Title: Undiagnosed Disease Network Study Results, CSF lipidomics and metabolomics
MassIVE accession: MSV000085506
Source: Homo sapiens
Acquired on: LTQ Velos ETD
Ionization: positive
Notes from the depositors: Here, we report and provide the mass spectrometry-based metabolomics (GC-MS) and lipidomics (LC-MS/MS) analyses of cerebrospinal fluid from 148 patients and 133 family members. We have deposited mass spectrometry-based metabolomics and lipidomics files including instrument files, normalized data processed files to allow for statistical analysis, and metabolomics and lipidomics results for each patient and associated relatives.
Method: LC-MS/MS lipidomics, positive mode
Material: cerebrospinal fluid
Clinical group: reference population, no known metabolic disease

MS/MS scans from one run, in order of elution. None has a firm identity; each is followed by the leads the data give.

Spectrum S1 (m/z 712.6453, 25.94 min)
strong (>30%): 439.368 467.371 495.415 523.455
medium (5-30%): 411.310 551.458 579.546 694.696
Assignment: Ion formula probably C43H86NO6+. Much of the strong signal is not assigned to this ion.

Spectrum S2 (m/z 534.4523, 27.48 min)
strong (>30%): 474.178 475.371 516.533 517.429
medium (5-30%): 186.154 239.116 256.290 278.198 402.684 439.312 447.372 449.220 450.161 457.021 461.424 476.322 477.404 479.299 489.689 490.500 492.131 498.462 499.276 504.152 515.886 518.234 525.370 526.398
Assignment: Ion formula probably C33H60NO4+.

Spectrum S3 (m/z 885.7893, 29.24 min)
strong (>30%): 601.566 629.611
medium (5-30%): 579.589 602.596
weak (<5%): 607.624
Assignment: The ion is C55H106NaO6+. This scan alone may not settle the call.
